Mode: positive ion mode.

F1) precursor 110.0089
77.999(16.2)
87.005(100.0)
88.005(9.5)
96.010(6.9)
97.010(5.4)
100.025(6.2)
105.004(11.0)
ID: Reads as magnesium adduct ion (MgC3H4NO2+). Confidence 0.94. Observed at 7 s.

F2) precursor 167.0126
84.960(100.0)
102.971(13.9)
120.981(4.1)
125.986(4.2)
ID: Likely inorganic or metal-containing ion. Confidence 0.80. Observed at 7 s.

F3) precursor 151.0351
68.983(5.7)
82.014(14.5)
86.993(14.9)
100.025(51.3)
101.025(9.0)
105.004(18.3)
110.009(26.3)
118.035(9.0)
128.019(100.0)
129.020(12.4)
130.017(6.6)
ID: Reads as magnesium adduct ion (MgC5H7N2O2+). Confidence 0.79. Observed at 11 s.

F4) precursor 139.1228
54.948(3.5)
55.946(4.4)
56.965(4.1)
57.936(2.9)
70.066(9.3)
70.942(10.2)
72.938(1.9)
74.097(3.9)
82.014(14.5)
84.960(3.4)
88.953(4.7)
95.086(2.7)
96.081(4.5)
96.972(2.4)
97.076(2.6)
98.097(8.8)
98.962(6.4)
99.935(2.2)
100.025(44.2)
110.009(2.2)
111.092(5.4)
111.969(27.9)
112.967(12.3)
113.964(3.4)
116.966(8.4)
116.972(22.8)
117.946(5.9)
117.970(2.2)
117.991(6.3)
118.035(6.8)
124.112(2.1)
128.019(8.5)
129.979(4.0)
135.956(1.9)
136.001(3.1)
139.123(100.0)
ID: Tentative composition C8H15N2+. This ion alone may not settle the call. Much of the strong signal is not assigned to this ion. Observed at 12 s.

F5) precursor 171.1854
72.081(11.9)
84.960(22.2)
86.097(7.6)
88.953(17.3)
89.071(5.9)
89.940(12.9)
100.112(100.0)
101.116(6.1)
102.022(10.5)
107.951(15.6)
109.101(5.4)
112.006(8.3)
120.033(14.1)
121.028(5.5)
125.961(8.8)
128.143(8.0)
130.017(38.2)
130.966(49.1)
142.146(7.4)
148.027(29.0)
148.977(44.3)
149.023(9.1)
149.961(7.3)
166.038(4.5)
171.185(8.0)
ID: Likely formula C10H22N2 ([M+H]+, ion C10H23N2+). Much of the strong signal is not assigned to this ion. Observed at 12 s.

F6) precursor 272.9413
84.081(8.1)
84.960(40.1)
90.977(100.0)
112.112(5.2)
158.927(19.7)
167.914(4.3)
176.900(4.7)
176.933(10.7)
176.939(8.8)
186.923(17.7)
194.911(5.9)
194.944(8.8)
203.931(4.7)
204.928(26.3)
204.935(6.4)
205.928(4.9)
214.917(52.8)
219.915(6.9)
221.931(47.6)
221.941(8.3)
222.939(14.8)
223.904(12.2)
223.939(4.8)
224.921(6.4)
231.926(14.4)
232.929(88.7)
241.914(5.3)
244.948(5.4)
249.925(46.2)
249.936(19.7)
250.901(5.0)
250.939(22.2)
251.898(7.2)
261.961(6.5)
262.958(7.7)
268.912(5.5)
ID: Likely inorganic or metal-containing ion. Confidence 0.80. Observed at 12 s.

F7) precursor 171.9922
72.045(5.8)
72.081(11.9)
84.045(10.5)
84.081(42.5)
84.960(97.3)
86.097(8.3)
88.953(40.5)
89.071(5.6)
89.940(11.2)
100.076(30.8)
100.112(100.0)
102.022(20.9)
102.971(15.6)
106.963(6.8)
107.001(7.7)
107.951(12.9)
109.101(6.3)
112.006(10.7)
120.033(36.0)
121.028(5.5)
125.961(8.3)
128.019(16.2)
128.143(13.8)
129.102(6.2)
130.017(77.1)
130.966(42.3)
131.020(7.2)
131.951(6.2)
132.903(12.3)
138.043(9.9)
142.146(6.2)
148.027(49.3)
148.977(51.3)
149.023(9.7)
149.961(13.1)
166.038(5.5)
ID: Likely inorganic or metal-containing ion. A better scan would help confirm this. Confidence 0.78. Observed at 13 s.

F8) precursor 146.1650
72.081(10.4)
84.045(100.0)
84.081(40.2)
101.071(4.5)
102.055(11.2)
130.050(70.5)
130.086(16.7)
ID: Composition C7H20N3+; not identified further. Much of the strong signal is not assigned to this ion. Observed at 13 s.

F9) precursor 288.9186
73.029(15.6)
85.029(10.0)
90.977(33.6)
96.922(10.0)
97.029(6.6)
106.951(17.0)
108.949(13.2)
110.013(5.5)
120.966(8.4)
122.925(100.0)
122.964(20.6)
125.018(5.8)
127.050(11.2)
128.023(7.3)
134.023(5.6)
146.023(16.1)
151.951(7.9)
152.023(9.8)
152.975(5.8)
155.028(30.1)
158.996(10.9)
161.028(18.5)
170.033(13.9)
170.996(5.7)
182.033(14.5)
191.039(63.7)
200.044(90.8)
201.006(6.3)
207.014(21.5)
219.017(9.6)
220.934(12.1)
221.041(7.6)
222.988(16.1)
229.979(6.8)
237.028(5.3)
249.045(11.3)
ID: Likely inorganic or metal-containing ion. A better scan would help confirm this. Confidence 0.78. Observed at 14 s.

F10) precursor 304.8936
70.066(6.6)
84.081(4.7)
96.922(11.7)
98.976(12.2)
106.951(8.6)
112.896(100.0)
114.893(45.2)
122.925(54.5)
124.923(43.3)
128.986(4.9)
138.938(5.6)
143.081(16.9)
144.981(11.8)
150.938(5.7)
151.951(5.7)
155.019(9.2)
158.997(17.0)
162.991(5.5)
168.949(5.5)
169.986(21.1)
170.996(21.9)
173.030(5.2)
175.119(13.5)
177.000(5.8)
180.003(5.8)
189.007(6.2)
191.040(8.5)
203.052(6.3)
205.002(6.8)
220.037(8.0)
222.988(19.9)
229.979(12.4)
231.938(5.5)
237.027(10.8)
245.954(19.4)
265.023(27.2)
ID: Likely inorganic or metal-containing ion. A better scan would help confirm this. Confidence 0.63. Observed at 14 s.

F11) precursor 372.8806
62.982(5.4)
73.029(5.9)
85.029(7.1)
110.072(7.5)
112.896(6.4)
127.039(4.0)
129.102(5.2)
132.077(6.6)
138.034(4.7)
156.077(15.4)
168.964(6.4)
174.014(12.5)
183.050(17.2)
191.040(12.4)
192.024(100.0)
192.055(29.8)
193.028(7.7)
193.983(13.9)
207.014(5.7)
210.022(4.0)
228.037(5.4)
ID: By mass alone: 156.077 C6H10N3O2+, 129.102 C6H13N2O+, 110.072 C5H8N3+, 85.029 C4H5O2+. Observed at 14 s.

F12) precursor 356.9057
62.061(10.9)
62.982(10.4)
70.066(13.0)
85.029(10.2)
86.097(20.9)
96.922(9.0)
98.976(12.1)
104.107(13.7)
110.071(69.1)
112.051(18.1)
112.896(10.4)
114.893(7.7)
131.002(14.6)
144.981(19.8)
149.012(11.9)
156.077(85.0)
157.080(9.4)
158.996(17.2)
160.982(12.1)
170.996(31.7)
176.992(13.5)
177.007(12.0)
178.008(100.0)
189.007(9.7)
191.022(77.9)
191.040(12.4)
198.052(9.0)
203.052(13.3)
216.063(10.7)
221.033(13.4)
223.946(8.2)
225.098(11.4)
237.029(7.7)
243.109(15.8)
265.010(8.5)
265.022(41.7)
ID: Likely inorganic or metal-containing ion. A better scan would help confirm this. Confidence 0.78. Observed at 14 s.

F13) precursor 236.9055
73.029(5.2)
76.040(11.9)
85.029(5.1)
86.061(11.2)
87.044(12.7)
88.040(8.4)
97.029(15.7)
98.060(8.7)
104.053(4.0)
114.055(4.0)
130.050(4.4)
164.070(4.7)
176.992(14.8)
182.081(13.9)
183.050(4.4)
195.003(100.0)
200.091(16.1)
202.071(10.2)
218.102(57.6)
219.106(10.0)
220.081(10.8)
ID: Unknown. Observed at 15 s.

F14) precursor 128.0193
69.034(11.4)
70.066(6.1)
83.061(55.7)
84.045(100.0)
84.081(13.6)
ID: Not annotated. Observed at 15 s.

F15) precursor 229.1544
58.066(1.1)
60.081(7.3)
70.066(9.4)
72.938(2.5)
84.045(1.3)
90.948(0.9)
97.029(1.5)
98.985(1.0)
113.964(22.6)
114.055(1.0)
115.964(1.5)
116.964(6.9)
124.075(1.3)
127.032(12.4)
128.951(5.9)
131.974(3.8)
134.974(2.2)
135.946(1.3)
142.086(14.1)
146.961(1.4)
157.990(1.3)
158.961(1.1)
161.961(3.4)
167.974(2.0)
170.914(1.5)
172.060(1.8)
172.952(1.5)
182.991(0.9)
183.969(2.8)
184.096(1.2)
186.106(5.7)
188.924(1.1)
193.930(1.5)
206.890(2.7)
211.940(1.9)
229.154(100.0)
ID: Tentative composition C11H21N2O3+. A better scan would help confirm this. Observed at 17 s.

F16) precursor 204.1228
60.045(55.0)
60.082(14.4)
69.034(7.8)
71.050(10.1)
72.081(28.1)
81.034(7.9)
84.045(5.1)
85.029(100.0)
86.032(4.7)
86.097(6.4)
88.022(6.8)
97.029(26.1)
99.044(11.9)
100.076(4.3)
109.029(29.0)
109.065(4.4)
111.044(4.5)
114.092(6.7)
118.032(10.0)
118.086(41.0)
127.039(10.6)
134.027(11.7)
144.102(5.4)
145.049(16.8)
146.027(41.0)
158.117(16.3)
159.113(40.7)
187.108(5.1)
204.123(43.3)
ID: Mass differences fit CH2O2 to 158.117, C3H9N to 145.049, C5H8O4 to 72.081. By mass alone: 159.113 C7H15N2O2+, 158.117 C8H16NO2+, 145.049 C6H9O4+, 144.102 C7H14NO2+, 118.086 C5H12NO2+, 114.092 C6H12NO+, 99.044 C5H7O2+, 86.097 C5H12N+, 85.029 C4H5O2+, 84.045 C4H6NO+. Observed at 20 s.

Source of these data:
Organism or sample type: Homo sapiens
Mass spectrometer: Q Exactive
Study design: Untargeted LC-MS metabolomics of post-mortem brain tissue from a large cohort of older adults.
Material: brain tissue
Study: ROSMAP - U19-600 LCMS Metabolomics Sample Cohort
Keywords: brain
